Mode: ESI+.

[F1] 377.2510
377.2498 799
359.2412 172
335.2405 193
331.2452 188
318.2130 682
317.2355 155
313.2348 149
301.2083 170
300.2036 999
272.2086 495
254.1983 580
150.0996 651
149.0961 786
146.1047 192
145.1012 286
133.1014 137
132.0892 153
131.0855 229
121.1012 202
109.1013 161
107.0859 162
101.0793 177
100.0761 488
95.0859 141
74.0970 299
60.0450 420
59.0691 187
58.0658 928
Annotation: Composition C22H34NO4+; not identified further. What was isolated is the M+1 isotope of that ion. Retention 3.8 min.

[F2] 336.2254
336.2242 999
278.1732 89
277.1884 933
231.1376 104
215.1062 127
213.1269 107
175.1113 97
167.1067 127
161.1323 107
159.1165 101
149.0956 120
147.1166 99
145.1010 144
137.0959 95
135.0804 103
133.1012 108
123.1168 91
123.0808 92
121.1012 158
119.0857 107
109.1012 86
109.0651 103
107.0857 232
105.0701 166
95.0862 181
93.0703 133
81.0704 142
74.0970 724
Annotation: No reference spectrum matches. Formula: undetermined. Low-mass fragments fit 137.0959 C9H13O+, 135.0804 C9H11O+, 123.0808 C8H11O+, 119.0857 C9H11+, 109.1012 C8H13+, 109.0651 C7H9O+, 107.0857 C8H11+, 105.0701 C8H9+, 93.0703 C7H9+, 81.0704 C6H9+, 74.0970 C4H12N+. Retention 3.8 min.

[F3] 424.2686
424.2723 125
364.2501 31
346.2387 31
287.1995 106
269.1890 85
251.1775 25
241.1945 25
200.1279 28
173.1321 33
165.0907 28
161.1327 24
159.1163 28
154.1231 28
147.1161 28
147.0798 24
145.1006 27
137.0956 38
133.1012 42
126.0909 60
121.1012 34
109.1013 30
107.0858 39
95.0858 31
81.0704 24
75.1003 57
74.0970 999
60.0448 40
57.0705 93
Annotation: Tentative composition C23H38NO6+. This ion alone may not settle the call. Confidence 0.85. Retention 3.8 min.
Annotated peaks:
  57.0705: C4H9+
  74.0970: C4H12N+
  126.0909: C7H12NO+
  424.2723: precursor

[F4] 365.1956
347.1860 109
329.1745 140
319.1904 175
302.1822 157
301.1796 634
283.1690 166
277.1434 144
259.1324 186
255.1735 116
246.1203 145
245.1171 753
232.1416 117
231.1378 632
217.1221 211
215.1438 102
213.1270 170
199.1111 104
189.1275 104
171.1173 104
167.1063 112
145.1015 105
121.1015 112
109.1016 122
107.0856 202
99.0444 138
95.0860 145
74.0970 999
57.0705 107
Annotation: C20H29O6+; most likely C20H28O6 as [M+H]+. No structure assigned. Confidence 0.93. Retention 3.8 min.
Annotated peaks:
  57.0705: C4H9+
  95.0860: C7H11+
  99.0444: C5H7O2+
  107.0856: C8H11+
  109.1016: C8H13+
  167.1063: C10H15O2+
  171.1173: C13H15+
  189.1275: C13H17O+
  199.1111: C14H15O+
  213.1270: C15H17O+
  215.1438: C15H19O+
  217.1221: C14H17O2+
  231.1378: C15H19O2+
  245.1171: C15H17O3+
  259.1324: C16H19O3+
  277.1434: C16H21O4+ (loss of C4H8O2)
  283.1690: C19H23O2+ (loss of CH6O4)
  301.1796: C19H25O3+ (loss of CH2O2 + H2O)
  319.1904: C19H27O4+ (loss of CH2O2)
  329.1745: C20H25O4+ (loss of 2 H2O)
  347.1860: C20H27O5+ (loss of H2O)

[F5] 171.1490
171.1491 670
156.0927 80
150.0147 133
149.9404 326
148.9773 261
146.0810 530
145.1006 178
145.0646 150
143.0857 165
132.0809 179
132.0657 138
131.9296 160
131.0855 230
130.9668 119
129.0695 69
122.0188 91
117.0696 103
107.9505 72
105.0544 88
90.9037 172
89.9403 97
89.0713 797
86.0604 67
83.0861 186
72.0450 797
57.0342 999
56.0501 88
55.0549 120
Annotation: C9H19N2O+; most likely C9H18N2O as [M+H]+. No structure assigned. Confidence 0.80. Retention 3.8 min.
Annotated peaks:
  55.0549: C4H7+
  56.0501: C3H6N+
  57.0342: C3H5O+
  72.0450: C3H6NO+ (loss of C6H13N)
  83.0861: C6H11+ (loss of C3H8N2O)
  86.0604: C4H8NO+ (loss of C5H11N)
  89.0713: C3H9N2O+ (loss of C6H10)
  171.1491: precursor

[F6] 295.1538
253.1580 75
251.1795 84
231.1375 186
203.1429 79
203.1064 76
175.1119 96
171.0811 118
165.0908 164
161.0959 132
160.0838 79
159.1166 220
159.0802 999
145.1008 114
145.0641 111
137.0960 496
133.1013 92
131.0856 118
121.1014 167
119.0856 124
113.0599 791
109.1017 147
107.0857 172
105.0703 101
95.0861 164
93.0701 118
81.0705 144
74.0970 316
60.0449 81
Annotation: C16H23O5+; most likely C16H22O5 as [M+H]+. No structure assigned. Confidence 0.84. Retention 3.9 min.
Annotated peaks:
  81.0705: C6H9+
  93.0701: C7H9+
  95.0861: C7H11+
  105.0703: C8H9+
  107.0857: C8H11+
  109.1017: C8H13+
  113.0599: C6H9O2+
  119.0856: C9H11+
  137.0960: C9H13O+
  145.0641: C10H9O+
  159.0802: C11H11O+
  161.0959: C11H13O+
  165.0908: C10H13O2+
  175.1119: C12H15O+
  203.1064: C13H15O2+ (loss of C3H8O3)
  203.1429: C14H19O+ (loss of C2H4O4)
  231.1375: C15H19O2+ (loss of CH2O2 + H2O)

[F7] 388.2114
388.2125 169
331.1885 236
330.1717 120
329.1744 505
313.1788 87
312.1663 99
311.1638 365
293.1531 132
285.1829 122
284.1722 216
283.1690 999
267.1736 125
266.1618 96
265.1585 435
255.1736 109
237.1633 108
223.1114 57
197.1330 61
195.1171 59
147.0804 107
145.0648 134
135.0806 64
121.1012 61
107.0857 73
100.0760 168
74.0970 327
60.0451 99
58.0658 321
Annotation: Tentative composition C22H30NO5+. Confidence 0.59. Retention 3.9 min.
Annotated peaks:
  58.0658: C3H8N+
  60.0451: C2H6NO+
  74.0970: C4H12N+
  100.0760: C5H10NO+
  107.0857: C8H11+
  135.0806: C9H11O+
  145.0648: C10H9O+
  147.0804: C10H11O+
  195.1171: C15H15+
  197.1330: C15H17+
  223.1114: C16H15O+
  237.1633: C18H21+
  265.1585: C19H21O+
  283.1690: C19H23O2+
  293.1531: C20H21O2+ (loss of C2H9NO3)
  311.1638: C20H23O3+ (loss of C2H7NO2)
  329.1744: C20H25O4+ (loss of C2H5NO)
  388.2125: precursor

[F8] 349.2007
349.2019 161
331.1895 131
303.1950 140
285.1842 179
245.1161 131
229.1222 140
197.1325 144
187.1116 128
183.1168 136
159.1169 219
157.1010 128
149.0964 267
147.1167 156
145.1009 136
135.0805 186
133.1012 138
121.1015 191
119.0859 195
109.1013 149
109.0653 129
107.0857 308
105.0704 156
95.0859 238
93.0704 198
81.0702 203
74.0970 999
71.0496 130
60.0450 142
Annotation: C20H29O5+; most likely C20H28O5 as [M+H]+. No structure assigned. Confidence 0.84. Retention 3.9 min.
Annotated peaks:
  71.0496: C4H7O+
  81.0702: C6H9+
  93.0704: C7H9+
  95.0859: C7H11+
  105.0704: C8H9+
  107.0857: C8H11+
  109.0653: C7H9O+
  109.1013: C8H13+
  119.0859: C9H11+
  135.0805: C9H11O+
  157.1010: C12H13+
  183.1168: C14H15+
  187.1116: C13H15O+
  197.1325: C15H17+
  229.1222: C15H17O2+
  303.1950: C19H27O3+ (loss of CH2O2)
  349.2019: precursor

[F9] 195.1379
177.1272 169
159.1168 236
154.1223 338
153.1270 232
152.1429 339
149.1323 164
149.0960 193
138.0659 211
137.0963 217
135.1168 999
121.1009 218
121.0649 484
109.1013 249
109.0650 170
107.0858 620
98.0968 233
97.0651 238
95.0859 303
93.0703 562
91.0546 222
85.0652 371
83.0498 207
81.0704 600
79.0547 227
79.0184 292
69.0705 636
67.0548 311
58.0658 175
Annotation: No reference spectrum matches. Formula: undetermined. Mass differences fit H2O to 177.1272, C2H2O to 153.1270, CH2O2 to 149.1323. Low-mass fragments fit 149.1323 C11H17+, 137.0963 C9H13O+, 121.0649 C8H9O+, 109.1013 C8H13+, 109.0650 C7H9O+, 107.0858 C8H11+, 97.0651 C6H9O+, 95.0859 C7H11+, 93.0703 C7H9+, 91.0546 C7H7+, 85.0652 C5H9O+, 81.0704 C6H9+, 79.0547 C6H7+, 79.0184 C5H3O+, 67.0548 C5H7+. Retention 3.9 min.

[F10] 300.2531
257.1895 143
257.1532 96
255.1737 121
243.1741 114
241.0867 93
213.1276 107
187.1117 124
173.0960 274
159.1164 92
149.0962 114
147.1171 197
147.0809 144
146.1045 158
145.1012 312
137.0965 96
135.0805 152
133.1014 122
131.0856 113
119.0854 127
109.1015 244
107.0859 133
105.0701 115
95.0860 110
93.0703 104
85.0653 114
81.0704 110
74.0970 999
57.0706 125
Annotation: Tentative composition C17H34NO3+. Confidence 0.77. Retention 3.9 min.
Annotated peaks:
  57.0706: C4H9+
  81.0704: C6H9+
  85.0653: C5H9O+
  93.0703: C7H9+
  95.0860: C7H11+
  105.0701: C8H9+
  107.0859: C8H11+
  109.1015: C8H13+
  119.0854: C9H11+
  135.0805: C9H11O+
  137.0965: C9H13O+
  147.0809: C10H11O+

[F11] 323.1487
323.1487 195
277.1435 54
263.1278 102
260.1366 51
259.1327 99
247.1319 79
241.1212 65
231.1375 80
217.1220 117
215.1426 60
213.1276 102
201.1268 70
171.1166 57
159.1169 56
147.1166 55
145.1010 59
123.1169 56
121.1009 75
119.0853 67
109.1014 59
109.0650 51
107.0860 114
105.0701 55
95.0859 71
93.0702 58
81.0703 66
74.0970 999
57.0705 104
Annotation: C17H23O6+; most likely C17H22O6 as [M+H]+. No structure assigned. Much of the strong signal is not assigned to this ion. Retention 3.9 min.

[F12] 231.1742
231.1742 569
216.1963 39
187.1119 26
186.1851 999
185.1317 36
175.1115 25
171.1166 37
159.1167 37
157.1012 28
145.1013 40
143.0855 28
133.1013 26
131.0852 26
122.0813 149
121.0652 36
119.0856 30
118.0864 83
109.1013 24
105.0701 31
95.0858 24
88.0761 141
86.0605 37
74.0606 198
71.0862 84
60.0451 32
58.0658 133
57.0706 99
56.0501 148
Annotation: Composition C16H23O+; not identified further. This scan alone may not settle the call. Much of the strong signal is not assigned to this ion. Retention 3.9 min.

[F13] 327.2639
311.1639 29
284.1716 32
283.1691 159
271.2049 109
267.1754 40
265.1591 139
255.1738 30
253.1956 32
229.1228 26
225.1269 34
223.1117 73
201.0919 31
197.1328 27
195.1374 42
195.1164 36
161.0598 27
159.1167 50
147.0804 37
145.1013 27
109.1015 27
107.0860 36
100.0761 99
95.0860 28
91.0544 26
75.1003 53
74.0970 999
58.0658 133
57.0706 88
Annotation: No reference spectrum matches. Formula candidates: C18H35N2O3+ (34% of fragment height). Low-mass fragments fit 100.0761 C5H10NO+, 74.0970 C4H12N+. Retention 3.9 min.

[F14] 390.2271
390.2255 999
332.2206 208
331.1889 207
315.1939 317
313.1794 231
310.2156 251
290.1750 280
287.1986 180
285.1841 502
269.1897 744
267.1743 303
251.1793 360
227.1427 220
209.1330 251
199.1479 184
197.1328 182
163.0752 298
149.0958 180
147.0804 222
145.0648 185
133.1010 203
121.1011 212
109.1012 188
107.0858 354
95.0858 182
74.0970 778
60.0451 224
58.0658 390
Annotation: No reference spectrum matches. Formula: undetermined. Low-mass fragments fit 147.0804 C10H11O+, 145.0648 C10H9O+, 109.1012 C8H13+, 107.0858 C8H11+, 95.0858 C7H11+, 74.0970 C4H12N+. Retention 3.9 min.

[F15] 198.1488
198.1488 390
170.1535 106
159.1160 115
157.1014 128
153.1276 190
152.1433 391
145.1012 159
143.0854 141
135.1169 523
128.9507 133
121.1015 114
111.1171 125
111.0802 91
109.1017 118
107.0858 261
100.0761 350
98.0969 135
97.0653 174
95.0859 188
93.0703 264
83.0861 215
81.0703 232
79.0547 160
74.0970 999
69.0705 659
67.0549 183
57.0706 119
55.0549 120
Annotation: Tentative composition C11H20NO2+. Confidence 0.72. Retention 3.9 min.
Annotated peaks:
  55.0549: C4H7+
  57.0706: C4H9+
  67.0549: C5H7+
  69.0705: C5H9+
  74.0970: C4H12N+
  79.0547: C6H7+
  81.0703: C6H9+
  83.0861: C6H11+
  93.0703: C7H9+
  95.0859: C7H11+
  97.0653: C6H9O+
  98.0969: C6H12N+
  100.0761: C5H10NO+ (loss of C6H10O)
  107.0858: C8H11+ (loss of C3H9NO2)
  109.1017: C8H13+ (loss of C3H7NO2)
  111.0802: C7H11O+ (loss of C4H9NO)
  111.1171: C8H15+ (loss of C3H5NO2)
  152.1433: C10H18N+ (loss of CH2O2)
  153.1276: C10H17O+ (loss of CH3NO)
  170.1535: C10H20NO+ (loss of CO)
  198.1488: precursor

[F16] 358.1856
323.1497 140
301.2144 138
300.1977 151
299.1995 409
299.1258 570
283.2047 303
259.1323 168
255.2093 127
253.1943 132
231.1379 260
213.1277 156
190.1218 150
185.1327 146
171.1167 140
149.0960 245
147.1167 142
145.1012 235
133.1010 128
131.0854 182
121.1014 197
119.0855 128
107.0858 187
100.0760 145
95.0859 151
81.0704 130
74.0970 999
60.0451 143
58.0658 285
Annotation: Composition C17H28NO7+; not identified further. This scan alone may not settle the call. Confidence 0.96. Retention 4.0 min.
Annotated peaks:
  81.0704: C6H9+
  95.0859: C7H11+
  107.0858: C8H11+
  119.0855: C9H11+
  171.1167: C13H15+
  185.1327: C14H17+
  213.1277: C15H17O+
  231.1379: C15H19O2+
  323.1497: C17H23O6+ (loss of H2O + NH3)

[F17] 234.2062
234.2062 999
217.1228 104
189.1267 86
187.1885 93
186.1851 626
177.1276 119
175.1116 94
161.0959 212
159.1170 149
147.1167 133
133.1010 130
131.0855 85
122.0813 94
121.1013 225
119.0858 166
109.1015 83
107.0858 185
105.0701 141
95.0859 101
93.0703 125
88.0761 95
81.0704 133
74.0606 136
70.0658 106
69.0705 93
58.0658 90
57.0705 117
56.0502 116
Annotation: Tentative composition C12H28NO3+. Confidence 0.69. Retention 4.0 min.
Possible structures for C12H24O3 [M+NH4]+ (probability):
  12-Hydroxy lauric acid, O=C(O)CCCCCCCCCCCO (10%)
  not listed (90%)
Annotated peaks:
  56.0502: C3H6N+
  57.0705: C4H9+
  58.0658: C3H8N+
  69.0705: C5H9+
  70.0658: C4H8N+
  74.0606: C3H8NO+
  81.0704: C6H9+
  88.0761: C4H10NO+
  93.0703: C7H9+
  95.0859: C7H11+
  105.0701: C8H9+
  107.0858: C8H11+
  109.1015: C8H13+
  119.0858: C9H11+
  122.0813: C4H12NO3+
  186.1851: C11H24NO+ (loss of CH4O2)
  234.2062: precursor

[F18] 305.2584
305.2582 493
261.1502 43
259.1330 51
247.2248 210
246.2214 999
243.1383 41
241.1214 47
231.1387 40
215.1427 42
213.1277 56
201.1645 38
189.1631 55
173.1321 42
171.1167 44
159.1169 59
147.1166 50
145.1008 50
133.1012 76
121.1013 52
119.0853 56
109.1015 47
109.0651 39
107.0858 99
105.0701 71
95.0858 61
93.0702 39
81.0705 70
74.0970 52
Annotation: Tentative composition C19H33N2O+. Confidence 0.83. Retention 4.0 min.
Annotated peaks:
  74.0970: C4H12N+
  81.0705: C6H9+
  95.0858: C7H11+
  105.0701: C8H9+
  107.0858: C8H11+
  109.1015: C8H13+
  119.0853: C9H11+
  246.2214: C17H28N+ (loss of C2H5NO)
  305.2582: precursor

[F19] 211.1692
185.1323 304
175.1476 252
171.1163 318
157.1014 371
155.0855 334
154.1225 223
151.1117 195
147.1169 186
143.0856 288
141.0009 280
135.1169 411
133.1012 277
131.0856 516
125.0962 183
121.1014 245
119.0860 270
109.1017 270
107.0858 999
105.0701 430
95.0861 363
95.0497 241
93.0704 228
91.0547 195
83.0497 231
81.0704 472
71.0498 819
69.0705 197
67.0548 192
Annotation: C13H23O2+; most likely C13H22O2 as [M+H]+. No structure assigned. Confidence 0.85. Retention 4.0 min.
Possible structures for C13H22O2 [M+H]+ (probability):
  CC(=O)CCC=C(C)CCC(=O)C(C)C (in silico) (9%)
  C=C1CCC(O)C(C)(C)C1CCC(C)=O (7%)
  4-(4-hydroxy-2,6,6-trimethylcyclohexen-1-yl)butan-2-one, CC(=O)CCC1=C(C)CC(O)CC1(C)C (4%)
  not listed (80%)
Annotated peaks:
  67.0548: C5H7+
  69.0705: C5H9+
  71.0498: C4H7O+
  81.0704: C6H9+
  83.0497: C5H7O+
  91.0547: C7H7+
  93.0704: C7H9+
  95.0497: C6H7O+
  95.0861: C7H11+
  105.0701: C8H9+
  107.0858: C8H11+
  109.1017: C8H13+
  125.0962: C8H13O+ (loss of C5H10O)
  151.1117: C10H15O+ (loss of C3H8O)
  175.1476: C13H19+ (loss of 2 H2O)

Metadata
Source given for the study: environmental samples
Acquired on: Q Exactive HF
Preparation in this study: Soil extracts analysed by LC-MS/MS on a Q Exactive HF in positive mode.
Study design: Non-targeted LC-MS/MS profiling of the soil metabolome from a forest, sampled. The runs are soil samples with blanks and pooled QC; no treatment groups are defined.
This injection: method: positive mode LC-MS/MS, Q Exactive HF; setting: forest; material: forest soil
Dataset: Tuebingen Forest Soil Meta-Metabolome
Tags: Soil, Meta-Metabolome
